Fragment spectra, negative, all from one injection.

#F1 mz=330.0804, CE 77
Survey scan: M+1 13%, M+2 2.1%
top [60-100%] at m/z 87.009 [C3H3O3-].
high [25-60%] at m/z 100.040 [C4H6NO2-].
mid [5-25%] at m/z 210.038 [C7H9NNaO5-] / 92.068 / 71.014 [C3H3O2-].
low [0-5%] at m/z 169.012 / 101.043 / 88.012 / 82.029 / 78.959 / 59.985 / 59.014.
Best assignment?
[M+Na-2H]- of C11H19NO9, probably N-acetylneuraminate, CC(=O)NC1C(O)CC(O)(C(=O)O)OC1C(O)C(O)CO. Likely class: Organooxygen compounds. This ion alone may not settle the call. Estimated probability 0.75. Observed at 13.8 min.

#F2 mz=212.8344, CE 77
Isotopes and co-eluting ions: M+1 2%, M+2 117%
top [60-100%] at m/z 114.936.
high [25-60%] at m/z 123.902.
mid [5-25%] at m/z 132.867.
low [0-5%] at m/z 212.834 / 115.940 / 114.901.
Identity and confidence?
Reads as inorganic or metal-containing ion. Estimated probability 0.80. Observed at 14.0 min.

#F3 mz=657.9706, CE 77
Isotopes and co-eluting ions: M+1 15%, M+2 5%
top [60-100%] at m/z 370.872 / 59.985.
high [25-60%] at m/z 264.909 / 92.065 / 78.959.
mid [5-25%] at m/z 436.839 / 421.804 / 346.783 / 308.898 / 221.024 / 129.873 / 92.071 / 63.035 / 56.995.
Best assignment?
Reads as inorganic or metal-containing ion. Estimated probability 0.65. Observed at 13.9 min.

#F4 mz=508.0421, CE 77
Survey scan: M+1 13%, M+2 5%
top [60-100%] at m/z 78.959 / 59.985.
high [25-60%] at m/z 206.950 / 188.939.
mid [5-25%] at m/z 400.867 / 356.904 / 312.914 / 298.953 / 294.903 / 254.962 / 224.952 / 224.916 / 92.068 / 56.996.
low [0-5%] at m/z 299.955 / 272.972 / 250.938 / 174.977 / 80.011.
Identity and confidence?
Reads as inorganic or metal-containing ion. Estimated probability 0.80. Observed at 13.8 min.

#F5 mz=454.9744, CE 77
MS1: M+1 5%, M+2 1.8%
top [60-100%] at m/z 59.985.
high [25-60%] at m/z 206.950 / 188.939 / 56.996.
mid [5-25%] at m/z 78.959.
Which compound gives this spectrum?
Reads as inorganic or metal-containing ion. Estimated probability 0.65. Observed at 13.9 min.

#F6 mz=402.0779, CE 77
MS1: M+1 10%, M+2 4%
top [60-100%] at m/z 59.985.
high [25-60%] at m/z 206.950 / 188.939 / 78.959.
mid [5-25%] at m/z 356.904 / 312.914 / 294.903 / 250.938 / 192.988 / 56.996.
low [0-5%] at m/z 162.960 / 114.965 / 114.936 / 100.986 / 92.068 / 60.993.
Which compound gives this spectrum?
Reads as inorganic or metal-containing ion. Estimated probability 0.80. Observed at 13.8 min.

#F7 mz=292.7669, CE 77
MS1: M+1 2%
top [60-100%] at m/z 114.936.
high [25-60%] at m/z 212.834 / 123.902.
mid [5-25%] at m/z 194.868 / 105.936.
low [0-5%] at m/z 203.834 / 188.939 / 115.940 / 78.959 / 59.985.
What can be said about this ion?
Reads as inorganic or metal-containing ion. Estimated probability 0.80. Observed at 13.9 min.

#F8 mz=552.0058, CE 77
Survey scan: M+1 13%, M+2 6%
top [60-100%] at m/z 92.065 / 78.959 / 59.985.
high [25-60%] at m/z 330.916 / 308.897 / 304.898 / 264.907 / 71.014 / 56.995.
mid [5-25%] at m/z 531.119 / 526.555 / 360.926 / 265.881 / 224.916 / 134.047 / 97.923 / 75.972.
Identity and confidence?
Reads as inorganic or metal-containing ion. Estimated probability 0.65. Observed at 13.7 min.

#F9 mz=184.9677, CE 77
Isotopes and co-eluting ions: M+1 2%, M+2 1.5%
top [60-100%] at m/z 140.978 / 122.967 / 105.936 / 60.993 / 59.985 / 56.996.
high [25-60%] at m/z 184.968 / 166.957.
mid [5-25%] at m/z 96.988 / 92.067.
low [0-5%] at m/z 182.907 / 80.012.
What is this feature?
Neutral losses: H2O to 166.957, CO2 to 140.978. Observed at 13.7 min.

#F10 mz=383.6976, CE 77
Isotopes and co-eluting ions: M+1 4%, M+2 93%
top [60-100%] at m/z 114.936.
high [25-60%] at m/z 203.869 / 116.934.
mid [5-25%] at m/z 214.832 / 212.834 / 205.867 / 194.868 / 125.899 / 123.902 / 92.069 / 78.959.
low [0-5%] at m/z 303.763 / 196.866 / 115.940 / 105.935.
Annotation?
Reads as inorganic or metal-containing ion. Estimated probability 0.80. Observed at 13.9 min.

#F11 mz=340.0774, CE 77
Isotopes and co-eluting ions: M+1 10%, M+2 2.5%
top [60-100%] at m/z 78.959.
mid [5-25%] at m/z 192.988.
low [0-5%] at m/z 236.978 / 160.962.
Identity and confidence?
Tentative formulas, best first: C15H19NO4PS- (89% of fragment height). Observed at 13.8 min.

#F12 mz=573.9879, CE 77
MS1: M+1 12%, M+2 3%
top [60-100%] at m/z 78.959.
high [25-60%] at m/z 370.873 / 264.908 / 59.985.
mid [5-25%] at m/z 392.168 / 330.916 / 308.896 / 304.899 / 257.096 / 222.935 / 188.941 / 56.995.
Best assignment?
Reads as inorganic or metal-containing ion. Estimated probability 0.65. Observed at 13.8 min.

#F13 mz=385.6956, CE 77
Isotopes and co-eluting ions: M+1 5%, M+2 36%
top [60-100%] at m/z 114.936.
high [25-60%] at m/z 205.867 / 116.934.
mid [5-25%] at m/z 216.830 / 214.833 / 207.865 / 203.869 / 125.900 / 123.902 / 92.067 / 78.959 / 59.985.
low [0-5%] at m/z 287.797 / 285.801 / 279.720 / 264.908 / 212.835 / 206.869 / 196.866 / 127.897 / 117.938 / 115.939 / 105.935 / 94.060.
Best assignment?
Reads as inorganic or metal-containing ion. Estimated probability 0.80. Observed at 13.9 min.

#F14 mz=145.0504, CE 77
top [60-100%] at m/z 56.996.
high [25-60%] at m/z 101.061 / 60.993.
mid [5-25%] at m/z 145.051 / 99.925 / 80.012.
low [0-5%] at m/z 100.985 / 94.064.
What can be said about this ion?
Ion formula C6H9O4-; adduct and structure open. Some main peaks are unassigned, so the spectrum may be mixed. The spectrum may be mixed. Observed at 14.0 min.

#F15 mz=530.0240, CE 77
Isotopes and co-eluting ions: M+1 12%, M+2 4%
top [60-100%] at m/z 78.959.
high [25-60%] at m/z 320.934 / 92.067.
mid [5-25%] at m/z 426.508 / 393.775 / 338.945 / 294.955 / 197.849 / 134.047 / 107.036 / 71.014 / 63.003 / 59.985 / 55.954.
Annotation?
Reads as inorganic or metal-containing ion. Estimated probability 0.65. Observed at 13.7 min.

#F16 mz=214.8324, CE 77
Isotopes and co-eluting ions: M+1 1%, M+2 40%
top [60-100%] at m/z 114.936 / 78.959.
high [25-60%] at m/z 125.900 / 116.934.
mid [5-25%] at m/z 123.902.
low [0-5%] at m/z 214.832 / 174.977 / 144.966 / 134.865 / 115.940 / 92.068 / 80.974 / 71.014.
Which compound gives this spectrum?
Reads as inorganic or metal-containing ion. Estimated probability 0.80. Observed at 13.8 min.

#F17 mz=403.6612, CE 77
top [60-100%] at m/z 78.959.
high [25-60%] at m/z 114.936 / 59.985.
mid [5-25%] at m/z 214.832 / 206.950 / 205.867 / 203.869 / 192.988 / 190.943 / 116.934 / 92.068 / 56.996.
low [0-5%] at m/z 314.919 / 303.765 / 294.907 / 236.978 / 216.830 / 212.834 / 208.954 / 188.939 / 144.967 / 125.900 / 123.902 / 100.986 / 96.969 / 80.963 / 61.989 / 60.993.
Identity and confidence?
Reads as inorganic or metal-containing ion. Estimated probability 0.80. The spectrum may be mixed. Observed at 13.9 min.

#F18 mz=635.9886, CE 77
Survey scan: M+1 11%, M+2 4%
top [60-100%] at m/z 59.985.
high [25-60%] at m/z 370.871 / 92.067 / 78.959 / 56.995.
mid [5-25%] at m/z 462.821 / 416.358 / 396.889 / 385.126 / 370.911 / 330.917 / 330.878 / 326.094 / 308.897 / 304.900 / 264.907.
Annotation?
Reads as inorganic or metal-containing ion. Estimated probability 0.65. Observed at 13.8 min.

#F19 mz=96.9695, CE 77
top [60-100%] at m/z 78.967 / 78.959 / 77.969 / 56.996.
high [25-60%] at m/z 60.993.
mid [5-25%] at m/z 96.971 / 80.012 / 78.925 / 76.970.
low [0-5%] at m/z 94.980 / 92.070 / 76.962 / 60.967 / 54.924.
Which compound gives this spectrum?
Neutral losses: H2O to 78.959, HCl to 60.993. Observed at 13.8 min.

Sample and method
Instrument: Thermo Q Exactive Orbitrap
Study design: Ovarian cancer cell lines OVCAR-5 and CaOV3 and their carboplatin-resistant derivatives were compared by untargeted metabolomics to find features of chemoresistance. Media-only controls, extraction blanks and pooled QCs were also run.
Method: MS/MS negative mode
Run type: pooled QC
Sample: chromatography: HILIC; SeQuant ZIC-pHILIC (150 x 4.2 mm, 5 um); material: Cultured cells
Title: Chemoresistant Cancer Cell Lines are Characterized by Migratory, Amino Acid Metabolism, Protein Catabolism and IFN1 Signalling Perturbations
